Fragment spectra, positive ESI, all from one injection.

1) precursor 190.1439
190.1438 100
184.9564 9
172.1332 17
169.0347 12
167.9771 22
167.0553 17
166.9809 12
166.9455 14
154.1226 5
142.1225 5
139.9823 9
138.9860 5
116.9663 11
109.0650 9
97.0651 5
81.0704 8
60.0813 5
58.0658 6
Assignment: C9H20NO3+; most likely C9H19NO3 as [M+H]+. No structure assigned. Elutes at 0.6 min.

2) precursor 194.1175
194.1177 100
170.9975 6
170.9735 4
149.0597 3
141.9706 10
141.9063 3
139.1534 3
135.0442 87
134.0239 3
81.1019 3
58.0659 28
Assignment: Tentatively (4-carboxyphenyl)methyl-trimethylazanium, C[N+](C)(C)Cc1ccc(C(=O)O)cc1 (C11H16NO2, [M]+). Elutes at 0.6 min.
Ranked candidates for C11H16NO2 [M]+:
  (4-carboxyphenyl)methyl-trimethylazanium, C[N+](C)(C)Cc1ccc(C(=O)O)cc1, p=55%
  (3-carboxyphenyl)methyl-trimethylazanium, C[N+](C)(C)Cc1cccc(C(=O)O)c1, p=6%
  not listed, p=39%
Assigned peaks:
  58.0659 = C3H8N+
  135.0442 = C8H7O2+
  194.1177 = precursor

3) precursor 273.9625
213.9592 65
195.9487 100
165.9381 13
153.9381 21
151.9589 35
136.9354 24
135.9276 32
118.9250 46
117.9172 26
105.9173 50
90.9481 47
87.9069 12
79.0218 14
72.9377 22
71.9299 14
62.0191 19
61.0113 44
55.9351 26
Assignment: Likely inorganic or metal-containing ion. Elutes at 0.6 min.

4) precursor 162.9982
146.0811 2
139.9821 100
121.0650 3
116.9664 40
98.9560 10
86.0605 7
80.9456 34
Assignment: Likely inorganic or metal-containing ion. Elutes at 0.6 min.

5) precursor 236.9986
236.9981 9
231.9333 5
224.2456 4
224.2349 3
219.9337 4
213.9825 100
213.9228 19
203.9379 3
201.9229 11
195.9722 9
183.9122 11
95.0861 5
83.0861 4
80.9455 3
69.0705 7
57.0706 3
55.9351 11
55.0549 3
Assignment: Likely inorganic or metal-containing ion. Elutes at 0.6 min.

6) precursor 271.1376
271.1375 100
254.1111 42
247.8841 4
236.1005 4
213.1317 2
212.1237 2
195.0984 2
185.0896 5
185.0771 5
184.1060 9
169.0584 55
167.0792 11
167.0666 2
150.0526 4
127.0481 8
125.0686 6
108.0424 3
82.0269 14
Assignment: [M+Na]+ of C9H20N4O4, probably Negamycin, CN(CC(=O)O)NC(=O)CC(N)CC(O)CN. Likely class: Carboxylic acids and derivatives. Elutes at 0.6 min.
Ranked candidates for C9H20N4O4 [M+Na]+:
  Negamycin, CN(CC(=O)O)NC(=O)CC(N)CC(O)CN, p=76%
  not listed, p=24%
Assigned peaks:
  82.0269 = C2H5NNaO+
  108.0424 = C4H7NNaO+
  125.0686 = C4H10N2NaO+
  127.0481 = C3H8N2NaO2+
  150.0526 = C6H9NNaO2+
  167.0792 = C6H12N2NaO2+
  169.0584 = C5H10N2NaO3+
  184.1060 = C6H15N3NaO2+
  185.0896 = C6H14N2NaO3+
  254.1111 = C9H17N3NaO4+
  271.1375 = precursor

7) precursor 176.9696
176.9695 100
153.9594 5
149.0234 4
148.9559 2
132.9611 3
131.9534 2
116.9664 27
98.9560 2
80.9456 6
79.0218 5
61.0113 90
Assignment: Likely inorganic or metal-containing ion. Elutes at 0.6 min.

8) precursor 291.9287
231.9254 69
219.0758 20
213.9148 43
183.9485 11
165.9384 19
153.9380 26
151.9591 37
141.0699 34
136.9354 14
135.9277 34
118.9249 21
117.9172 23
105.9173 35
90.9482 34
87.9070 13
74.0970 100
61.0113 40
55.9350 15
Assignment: Likely inorganic or metal-containing ion. Elutes at 0.7 min.

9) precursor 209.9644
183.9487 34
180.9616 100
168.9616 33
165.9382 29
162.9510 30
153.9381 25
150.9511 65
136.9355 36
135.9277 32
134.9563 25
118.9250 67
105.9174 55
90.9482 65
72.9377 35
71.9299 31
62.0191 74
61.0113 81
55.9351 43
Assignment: Likely inorganic or metal-containing ion. Elutes at 0.7 min.

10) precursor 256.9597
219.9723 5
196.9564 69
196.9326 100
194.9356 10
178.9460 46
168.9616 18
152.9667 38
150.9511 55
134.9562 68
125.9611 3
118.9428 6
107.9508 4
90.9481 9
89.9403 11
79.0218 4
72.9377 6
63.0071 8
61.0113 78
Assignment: Likely inorganic or metal-containing ion. Elutes at 0.7 min.

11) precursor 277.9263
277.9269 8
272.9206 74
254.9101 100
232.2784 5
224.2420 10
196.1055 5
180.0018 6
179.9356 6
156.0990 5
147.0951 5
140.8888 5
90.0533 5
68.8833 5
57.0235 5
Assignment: Likely inorganic or metal-containing ion. This scan alone may not settle the call. Elutes at 0.6 min.

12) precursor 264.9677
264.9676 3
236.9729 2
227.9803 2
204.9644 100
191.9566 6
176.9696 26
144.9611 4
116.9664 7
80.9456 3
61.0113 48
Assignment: Likely inorganic or metal-containing ion. Elutes at 0.7 min.

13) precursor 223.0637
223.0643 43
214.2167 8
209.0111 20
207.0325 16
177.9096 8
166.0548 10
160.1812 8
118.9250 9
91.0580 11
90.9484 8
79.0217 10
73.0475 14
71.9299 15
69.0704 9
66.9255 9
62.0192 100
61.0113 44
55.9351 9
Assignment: Mass differences fit C6H10O5 to 61.0113. Fragments with one fitting formula: 69.0704 C5H9+. Elutes at 0.6 min.

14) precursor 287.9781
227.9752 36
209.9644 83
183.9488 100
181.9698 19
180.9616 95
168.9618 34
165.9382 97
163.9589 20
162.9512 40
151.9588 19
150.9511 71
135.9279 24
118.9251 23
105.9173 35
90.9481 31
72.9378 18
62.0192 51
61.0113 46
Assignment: Likely inorganic or metal-containing ion. Elutes at 0.7 min.

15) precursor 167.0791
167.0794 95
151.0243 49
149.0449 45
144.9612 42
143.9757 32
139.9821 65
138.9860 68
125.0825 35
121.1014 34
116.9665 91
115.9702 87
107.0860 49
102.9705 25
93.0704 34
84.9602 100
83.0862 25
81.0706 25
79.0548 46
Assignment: Fragments with one fitting formula: 125.0825 C5H9N4+. Elutes at 0.6 min.

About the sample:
Mass spectrometer: Q Exactive HF
Preparation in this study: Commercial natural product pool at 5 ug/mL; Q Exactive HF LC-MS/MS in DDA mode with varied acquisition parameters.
Material: commercial natural products pool
Method: DDA, MS2 resolution 30K
Dose: 5 ug/mL
Data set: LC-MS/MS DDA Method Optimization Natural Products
